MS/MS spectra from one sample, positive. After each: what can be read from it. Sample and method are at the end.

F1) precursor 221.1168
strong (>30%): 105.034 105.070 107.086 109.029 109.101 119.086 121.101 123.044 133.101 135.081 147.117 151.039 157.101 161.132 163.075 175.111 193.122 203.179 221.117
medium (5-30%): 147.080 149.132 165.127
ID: Low-mass fragments fit 161.132 C12H17+, 157.101 C12H13+, 149.132 C11H17+, 147.117 C11H15+, 135.081 C9H11O+, 133.101 C10H13+, 123.044 C7H7O2+, 119.086 C9H11+, 109.101 C8H13+, 109.029 C6H5O2+, 107.086 C8H11+, 105.070 C8H9+. No confident formula. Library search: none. tR 221 s.

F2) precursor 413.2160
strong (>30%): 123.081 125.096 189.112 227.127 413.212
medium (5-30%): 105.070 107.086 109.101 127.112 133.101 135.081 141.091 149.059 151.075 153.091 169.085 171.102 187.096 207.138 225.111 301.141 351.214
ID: Low-mass fragments fit 171.102 C9H15O3+, 141.091 C8H13O2+, 135.081 C9H11O+, 133.101 C10H13+, 127.112 C8H15O+, 125.096 C8H13O+, 123.081 C8H11O+, 109.101 C8H13+, 107.086 C8H11+, 105.070 C8H9+. No confident formula. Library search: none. tR 225 s.

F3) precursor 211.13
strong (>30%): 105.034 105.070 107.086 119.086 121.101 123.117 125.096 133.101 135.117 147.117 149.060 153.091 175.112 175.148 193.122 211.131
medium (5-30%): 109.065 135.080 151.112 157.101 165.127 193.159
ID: Low-mass fragments fit 135.080 C9H11O+. No confident formula. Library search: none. tR 221 s.

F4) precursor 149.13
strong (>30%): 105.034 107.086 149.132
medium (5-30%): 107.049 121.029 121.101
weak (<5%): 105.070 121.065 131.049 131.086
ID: No confident formula. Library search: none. tR 217 s.

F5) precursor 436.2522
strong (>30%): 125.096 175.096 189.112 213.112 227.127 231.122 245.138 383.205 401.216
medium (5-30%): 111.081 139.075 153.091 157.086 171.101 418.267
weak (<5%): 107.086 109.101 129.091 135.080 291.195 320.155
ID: Low-mass fragments fit 157.086 C8H13O3+, 153.091 C9H13O2+, 125.096 C8H13O+, 111.081 C7H11O+. No confident formula. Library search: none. tR 223 s.

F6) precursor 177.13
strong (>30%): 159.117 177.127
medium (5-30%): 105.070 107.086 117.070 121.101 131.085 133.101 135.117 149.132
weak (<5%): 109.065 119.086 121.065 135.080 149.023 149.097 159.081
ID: No confident formula. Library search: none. tR 225 s.

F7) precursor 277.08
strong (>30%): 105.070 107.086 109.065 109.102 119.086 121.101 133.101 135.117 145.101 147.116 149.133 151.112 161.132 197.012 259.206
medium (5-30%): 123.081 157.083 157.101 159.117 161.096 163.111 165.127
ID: Low-mass fragments fit 123.081 C8H11O+, 119.086 C9H11+, 109.065 C7H9O+. No confident formula. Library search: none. tR 219 s.

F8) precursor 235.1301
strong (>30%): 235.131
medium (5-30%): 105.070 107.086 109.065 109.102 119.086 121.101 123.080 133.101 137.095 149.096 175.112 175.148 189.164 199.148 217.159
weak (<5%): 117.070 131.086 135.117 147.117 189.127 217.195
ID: Low-mass fragments fit 135.117 C10H15+, 123.080 C8H11O+, 109.102 C8H13+, 109.065 C7H9O+, 107.086 C8H11+. No confident formula. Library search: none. tR 223 s.

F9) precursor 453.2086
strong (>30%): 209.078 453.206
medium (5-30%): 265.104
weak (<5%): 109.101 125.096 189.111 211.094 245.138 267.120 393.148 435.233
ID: No confident formula. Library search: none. tR 223 s.

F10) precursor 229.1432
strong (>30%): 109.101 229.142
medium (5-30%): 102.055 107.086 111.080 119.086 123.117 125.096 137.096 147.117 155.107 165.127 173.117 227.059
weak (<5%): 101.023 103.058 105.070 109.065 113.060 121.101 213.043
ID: Low-mass fragments fit 173.117 C9H17O3+, 165.127 C11H17O+, 155.107 C9H15O2+, 137.096 C9H13O+, 125.096 C8H13O+, 123.117 C9H15+, 111.080 C7H11O+, 109.101 C8H13+, 107.086 C8H11+. No confident formula. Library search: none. tR 222 s.

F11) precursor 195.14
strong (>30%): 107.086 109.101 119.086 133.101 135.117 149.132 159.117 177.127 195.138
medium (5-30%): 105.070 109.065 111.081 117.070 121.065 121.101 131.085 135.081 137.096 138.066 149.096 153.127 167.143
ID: Low-mass fragments fit 135.081 C9H11O+, 121.065 C8H9O+, 111.081 C7H11O+, 109.101 C8H13+, 109.065 C7H9O+, 107.086 C8H11+, 105.070 C8H9+. No confident formula. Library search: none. tR 222 s.

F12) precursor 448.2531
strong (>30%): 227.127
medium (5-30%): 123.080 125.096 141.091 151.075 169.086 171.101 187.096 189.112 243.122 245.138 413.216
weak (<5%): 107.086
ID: Low-mass fragments fit 141.091 C8H13O2+, 125.096 C8H13O+, 123.080 C8H11O+. No confident formula. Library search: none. tR 225 s.

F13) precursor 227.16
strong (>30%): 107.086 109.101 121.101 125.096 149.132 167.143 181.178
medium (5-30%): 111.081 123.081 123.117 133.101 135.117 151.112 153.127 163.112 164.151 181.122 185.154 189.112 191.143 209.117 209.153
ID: No confident formula. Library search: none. tR 222 s.

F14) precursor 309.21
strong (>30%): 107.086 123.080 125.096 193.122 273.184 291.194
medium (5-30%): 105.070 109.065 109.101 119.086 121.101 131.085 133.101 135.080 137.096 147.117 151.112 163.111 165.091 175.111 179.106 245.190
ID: Low-mass fragments fit 147.117 C11H15+, 133.101 C10H13+, 131.085 C10H11+, 119.086 C9H11+, 109.101 C8H13+, 109.065 C7H9O+, 107.086 C8H11+, 105.070 C8H9+. No confident formula. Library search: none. tR 225 s.

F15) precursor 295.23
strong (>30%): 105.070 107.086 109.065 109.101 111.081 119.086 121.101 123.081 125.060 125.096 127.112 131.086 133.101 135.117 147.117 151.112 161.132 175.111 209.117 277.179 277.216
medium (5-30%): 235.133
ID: No confident formula. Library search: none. tR 220 s.

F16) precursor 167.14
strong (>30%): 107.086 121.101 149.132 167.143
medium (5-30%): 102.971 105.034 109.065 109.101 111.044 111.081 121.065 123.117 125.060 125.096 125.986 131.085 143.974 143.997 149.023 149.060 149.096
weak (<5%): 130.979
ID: Low-mass fragments fit 109.101 C8H13+, 107.086 C8H11+. No confident formula. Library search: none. tR 218 s.

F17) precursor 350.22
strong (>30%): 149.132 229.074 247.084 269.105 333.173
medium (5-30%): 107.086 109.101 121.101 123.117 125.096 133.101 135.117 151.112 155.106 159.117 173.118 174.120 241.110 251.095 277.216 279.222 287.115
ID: Low-mass fragments fit 173.118 C9H17O3+, 159.117 C12H15+, 155.106 C9H15O2+, 151.112 C10H15O+, 149.132 C11H17+, 135.117 C10H15+, 133.101 C10H13+, 125.096 C8H13O+, 123.117 C9H15+, 109.101 C8H13+, 107.086 C8H11+. No confident formula. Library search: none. tR 225 s.

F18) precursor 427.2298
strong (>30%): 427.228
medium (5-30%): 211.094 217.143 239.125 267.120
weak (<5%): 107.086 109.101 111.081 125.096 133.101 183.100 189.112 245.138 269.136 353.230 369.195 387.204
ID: Low-mass fragments fit 133.101 C10H13+, 125.096 C8H13O+, 109.101 C8H13+, 107.086 C8H11+. No confident formula. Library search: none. tR 225 s.

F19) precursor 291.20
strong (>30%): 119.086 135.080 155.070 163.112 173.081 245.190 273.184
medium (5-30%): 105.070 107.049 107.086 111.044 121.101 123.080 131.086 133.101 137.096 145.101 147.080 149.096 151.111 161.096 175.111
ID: No confident formula. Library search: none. tR 220 s.

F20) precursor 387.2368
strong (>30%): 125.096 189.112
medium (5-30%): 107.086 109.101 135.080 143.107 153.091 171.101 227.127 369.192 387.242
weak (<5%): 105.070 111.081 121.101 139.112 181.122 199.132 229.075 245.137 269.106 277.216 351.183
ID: Low-mass fragments fit 171.101 C9H15O3+, 143.107 C8H15O2+, 135.080 C9H11O+, 125.096 C8H13O+, 109.101 C8H13+, 107.086 C8H11+. No confident formula. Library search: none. tR 224 s.

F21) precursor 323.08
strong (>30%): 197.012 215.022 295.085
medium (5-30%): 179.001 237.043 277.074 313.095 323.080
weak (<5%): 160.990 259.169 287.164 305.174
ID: Likely metal adduct ion. Confidence 0.71. tR 219 s.

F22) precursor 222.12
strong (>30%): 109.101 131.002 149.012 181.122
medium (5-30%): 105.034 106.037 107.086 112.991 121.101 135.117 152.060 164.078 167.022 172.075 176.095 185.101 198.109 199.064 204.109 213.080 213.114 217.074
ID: Tentative composition C13H17O3+. The selected precursor is its M+1 isotope peak. tR 217 s.

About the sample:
Organisms in the study include: Homo sapiens, Felis catus
MS platform: qExactive
Study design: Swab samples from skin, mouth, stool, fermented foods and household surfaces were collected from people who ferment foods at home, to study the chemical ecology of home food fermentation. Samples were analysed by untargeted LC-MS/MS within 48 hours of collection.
Extract: 70% methanol swab extract
Method: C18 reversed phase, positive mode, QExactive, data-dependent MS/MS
Title: Fermentation Festival Samples GNPS
Keywords: Fermentation
Accession: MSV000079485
